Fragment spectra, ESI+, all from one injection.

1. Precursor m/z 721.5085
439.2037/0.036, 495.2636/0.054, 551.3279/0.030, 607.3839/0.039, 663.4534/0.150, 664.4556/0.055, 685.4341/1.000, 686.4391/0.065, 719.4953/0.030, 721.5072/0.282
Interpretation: Ion formula probably C44H70N2O4P+. Another ion of the same compound would help confirm this. Some main peaks are unassigned, so the spectrum may be mixed. Retention time: 618 s.

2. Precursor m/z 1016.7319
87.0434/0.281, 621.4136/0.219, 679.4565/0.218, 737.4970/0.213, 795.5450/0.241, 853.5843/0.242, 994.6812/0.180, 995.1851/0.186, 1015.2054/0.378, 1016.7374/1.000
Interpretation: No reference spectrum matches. Formula: undetermined. Small ions: 87.0434 C4H7O2+. Retention time: 618 s.

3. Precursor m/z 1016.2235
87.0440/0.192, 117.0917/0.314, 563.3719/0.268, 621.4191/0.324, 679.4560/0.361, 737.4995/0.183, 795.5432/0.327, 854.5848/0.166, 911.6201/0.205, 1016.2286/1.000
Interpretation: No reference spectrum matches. Formula: undetermined. Small ions: 117.0917 C6H13O2+, 87.0440 C4H7O2+. Retention time: 619 s.

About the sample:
Source: Homo sapiens
Acquired on: maXis
Material: feces
Data set: Danone fermentation study
Keywords: fecal, fermentation, fermented foods
